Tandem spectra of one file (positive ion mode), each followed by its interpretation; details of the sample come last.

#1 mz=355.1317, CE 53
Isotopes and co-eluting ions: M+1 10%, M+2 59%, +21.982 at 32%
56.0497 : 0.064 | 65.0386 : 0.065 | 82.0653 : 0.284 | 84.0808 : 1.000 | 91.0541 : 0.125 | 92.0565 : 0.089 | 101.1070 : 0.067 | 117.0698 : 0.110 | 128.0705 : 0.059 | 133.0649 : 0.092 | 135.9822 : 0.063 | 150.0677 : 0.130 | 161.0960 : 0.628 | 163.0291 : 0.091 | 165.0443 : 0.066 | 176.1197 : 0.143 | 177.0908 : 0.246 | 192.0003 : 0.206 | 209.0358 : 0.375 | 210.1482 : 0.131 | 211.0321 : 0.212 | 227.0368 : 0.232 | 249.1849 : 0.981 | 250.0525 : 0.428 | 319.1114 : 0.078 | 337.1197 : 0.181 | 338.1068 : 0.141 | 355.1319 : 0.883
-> By mass alone: 128.0705 C6H10NO2+, 117.0698 C9H9+, 101.1070 C5H13N2+, 91.0541 C7H7+, 84.0808 C5H10N+, 82.0653 C5H8N+, 65.0386 C5H5+, 56.0497 C3H6N+. Often a marker: 84.0808 (lysine or pipecolate immonium); isomers are possible. Observed at 21.9 min.

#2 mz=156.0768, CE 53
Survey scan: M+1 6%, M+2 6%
56.0497 : 0.051 "C3H6N+" | 60.0568 : 0.069 | 81.0449 : 0.037 | 82.0526 : 0.081 | 83.0605 : 0.174 "C4H7N2+ (C2H3NO2 lost)" | 90.0947 : 0.682 | 93.0449 : 0.108 "C5H5N2+ (CH5NO2 lost)" | 95.0605 : 0.102 "C5H7N2+ (CH3NO2 lost)" | 110.0714 : 1.000 "C5H8N3+ (CH2O2 lost)" | 111.0746 : 0.054 | 137.1036 : 0.246 | 156.0768 : 0.230 "C6H10N3O2+ (precursor)"
-> Ion C6H10N3O2+, likely [M+H]+ of C6H9N3O2; structure open. Observed at 22.0 min.
Ranked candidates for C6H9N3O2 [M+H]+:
  0.17 histidine, NC(Cc1c[nH]cn1)C(=O)O
  0.05 Cc1ncc(N)n1CC(=O)O (in silico)
  0.04 3-Imidazolyl-alanine, NC(Cc1ncc[nH]1)C(=O)O
  0.74 none of these

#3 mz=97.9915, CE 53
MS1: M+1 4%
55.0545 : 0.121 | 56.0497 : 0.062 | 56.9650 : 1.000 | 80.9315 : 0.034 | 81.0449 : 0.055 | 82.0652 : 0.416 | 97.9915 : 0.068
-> Unknown. Observed at 22.0 min.

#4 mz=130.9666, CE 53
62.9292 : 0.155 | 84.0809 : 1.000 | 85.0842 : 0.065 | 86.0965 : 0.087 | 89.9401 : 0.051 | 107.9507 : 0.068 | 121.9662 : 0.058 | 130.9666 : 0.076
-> No annotation. Observed at 22.0 min.

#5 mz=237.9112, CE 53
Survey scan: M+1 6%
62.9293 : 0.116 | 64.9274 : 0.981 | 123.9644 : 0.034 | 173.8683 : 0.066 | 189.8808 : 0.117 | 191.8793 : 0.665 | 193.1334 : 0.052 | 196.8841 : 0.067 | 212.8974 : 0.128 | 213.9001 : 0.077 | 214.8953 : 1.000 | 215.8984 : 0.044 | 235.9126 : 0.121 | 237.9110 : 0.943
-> Likely inorganic or metal-containing ion. Observed at 22.1 min.

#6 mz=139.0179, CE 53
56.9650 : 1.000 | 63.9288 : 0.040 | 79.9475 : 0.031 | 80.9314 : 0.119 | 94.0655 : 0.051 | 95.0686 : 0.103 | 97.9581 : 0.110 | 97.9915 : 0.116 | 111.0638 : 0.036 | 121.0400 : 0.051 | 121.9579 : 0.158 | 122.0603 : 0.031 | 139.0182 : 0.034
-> Likely inorganic or metal-containing ion. Observed at 21.9 min.

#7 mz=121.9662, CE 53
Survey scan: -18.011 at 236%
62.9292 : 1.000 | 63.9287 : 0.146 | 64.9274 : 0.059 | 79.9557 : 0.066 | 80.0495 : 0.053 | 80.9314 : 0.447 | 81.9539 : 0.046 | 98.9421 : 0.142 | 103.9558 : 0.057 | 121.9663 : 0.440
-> Likely inorganic or metal-containing ion. Observed at 22.0 min.

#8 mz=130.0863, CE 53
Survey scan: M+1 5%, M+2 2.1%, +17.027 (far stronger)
56.0497 : 0.033 | 62.9292 : 0.280 | 70.0653 : 0.031 | 84.0445 : 0.087 "C4H6NO+ (C2H6O lost)" | 84.0809 : 1.000 "C5H10N+ (CH2O2 lost)" | 85.0842 : 0.053 | 89.9401 : 0.114 | 107.9507 : 0.176 | 121.9663 : 0.100 | 130.0864 : 0.380 "C6H12NO2+ (precursor)"
-> Ion C6H12NO2+, likely [M+H]+ of C6H11NO2; structure open. Observed at 22.1 min.
Ranked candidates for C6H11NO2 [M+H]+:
  0.23 cycloleucine, NC1(C(=O)O)CCCC1
  0.04 Pipecolic acid, O=C(O)C1CCCCN1
  0.73 none of these

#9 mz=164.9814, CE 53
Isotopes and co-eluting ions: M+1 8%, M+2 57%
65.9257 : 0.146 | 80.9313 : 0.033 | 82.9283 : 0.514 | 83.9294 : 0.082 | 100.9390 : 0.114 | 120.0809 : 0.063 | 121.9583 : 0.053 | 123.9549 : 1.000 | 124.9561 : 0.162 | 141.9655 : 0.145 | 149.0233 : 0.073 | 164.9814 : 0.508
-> Likely inorganic or metal-containing ion. Observed at 22.0 min.

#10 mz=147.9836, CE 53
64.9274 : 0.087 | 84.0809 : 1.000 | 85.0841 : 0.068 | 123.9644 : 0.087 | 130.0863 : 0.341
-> Unknown. The spectrum may be mixed. Observed at 21.9 min.

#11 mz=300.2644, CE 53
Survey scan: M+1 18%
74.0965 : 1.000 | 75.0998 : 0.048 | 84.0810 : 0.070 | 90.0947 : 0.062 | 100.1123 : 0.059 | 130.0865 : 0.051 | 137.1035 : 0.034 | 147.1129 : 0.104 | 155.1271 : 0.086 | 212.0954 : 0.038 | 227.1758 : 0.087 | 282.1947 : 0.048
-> By mass alone: 147.1129 C6H15N2O2+, 130.0865 C6H12NO2+, 100.1123 C6H14N+, 84.0810 C5H10N+, 74.0965 C4H12N+. Ranked ion formulas (unconfirmed): C16H34N3O2+ 0.49. Observed at 21.9 min.

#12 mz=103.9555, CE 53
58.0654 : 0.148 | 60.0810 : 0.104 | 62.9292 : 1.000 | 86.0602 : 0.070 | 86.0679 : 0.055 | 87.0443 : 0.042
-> Unknown. Observed at 21.9 min.

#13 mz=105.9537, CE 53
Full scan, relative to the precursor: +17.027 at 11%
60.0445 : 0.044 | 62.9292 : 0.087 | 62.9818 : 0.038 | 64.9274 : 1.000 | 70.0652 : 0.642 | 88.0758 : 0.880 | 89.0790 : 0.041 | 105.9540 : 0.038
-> Unknown. Observed at 22.0 min.

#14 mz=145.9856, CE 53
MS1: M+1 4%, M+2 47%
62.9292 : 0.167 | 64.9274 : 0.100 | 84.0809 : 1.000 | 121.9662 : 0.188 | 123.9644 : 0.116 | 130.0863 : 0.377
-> Not annotated. Observed at 21.9 min.

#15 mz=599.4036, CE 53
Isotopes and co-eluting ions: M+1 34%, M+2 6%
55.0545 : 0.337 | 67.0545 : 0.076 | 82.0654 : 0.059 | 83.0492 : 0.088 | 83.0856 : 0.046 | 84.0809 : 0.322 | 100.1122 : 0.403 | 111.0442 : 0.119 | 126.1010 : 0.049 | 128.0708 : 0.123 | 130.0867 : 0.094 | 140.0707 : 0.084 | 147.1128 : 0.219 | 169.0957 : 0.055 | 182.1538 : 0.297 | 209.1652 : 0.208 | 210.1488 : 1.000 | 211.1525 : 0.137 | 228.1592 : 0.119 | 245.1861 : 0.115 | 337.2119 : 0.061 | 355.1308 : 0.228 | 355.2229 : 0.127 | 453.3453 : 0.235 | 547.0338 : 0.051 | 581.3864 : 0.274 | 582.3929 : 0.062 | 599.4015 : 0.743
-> Losses from the precursor: C6H10O4 to 453.3453. By mass alone: 147.1128 C6H15N2O2+, 140.0707 C7H10NO2+, 130.0867 C6H12NO2+, 128.0708 C6H10NO2+, 111.0442 C6H7O2+, 100.1122 C6H14N+, 84.0809 C5H10N+, 83.0492 C5H7O+, 82.0654 C5H8N+, 67.0545 C5H7+, 55.0545 C4H7+. Often a marker: 84.0809 (lysine or pipecolate immonium); isomers are possible. Observed at 21.9 min.

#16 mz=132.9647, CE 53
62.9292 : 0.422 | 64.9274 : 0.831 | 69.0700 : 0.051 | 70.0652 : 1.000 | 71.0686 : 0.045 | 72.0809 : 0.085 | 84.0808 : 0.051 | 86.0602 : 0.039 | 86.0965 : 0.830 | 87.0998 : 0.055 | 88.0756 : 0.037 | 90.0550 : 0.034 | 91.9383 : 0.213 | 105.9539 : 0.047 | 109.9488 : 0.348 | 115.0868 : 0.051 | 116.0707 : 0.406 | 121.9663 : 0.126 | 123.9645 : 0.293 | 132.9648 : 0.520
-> No annotation. Observed at 22.0 min.

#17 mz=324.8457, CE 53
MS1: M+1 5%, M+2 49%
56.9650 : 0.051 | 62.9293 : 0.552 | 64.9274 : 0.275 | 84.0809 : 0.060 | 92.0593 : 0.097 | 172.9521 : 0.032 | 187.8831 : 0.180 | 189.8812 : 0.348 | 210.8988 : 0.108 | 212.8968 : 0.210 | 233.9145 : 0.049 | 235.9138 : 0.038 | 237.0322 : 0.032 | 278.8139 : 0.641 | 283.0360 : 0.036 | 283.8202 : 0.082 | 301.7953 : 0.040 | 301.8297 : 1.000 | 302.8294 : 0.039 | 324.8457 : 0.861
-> Likely inorganic or metal-containing ion. Observed at 22.0 min.

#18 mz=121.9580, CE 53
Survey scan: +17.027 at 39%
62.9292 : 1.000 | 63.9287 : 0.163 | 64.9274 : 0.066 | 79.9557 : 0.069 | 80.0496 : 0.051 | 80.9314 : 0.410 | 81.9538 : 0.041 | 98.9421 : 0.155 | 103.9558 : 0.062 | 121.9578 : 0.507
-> Likely inorganic or metal-containing ion. Observed at 21.9 min.

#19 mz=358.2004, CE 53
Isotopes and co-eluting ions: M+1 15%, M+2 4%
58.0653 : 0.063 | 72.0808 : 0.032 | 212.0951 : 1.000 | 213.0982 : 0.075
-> By mass alone: 58.0653 C3H8N+. Observed at 22.0 min.

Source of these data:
Mass spectrometer: Thermo Q Exactive Orbitrap
Study design: Ovarian cancer cell lines OVCAR-5 and CaOV3 and their carboplatin-resistant derivatives were compared by untargeted metabolomics to find features of chemoresistance. Media-only controls, extraction blanks and pooled QCs were also run.
Method: MS/MS positive mode
Run type: pooled QC
Sample: chromatography: HILIC; SeQuant ZIC-pHILIC (150 x 4.2 mm, 5 um); material: Cultured cells
Dataset: Chemoresistant Cancer Cell Lines are Characterized by Migratory, Amino Acid Metabolism, Protein Catabolism and IFN1 Signalling Perturbations
Accession: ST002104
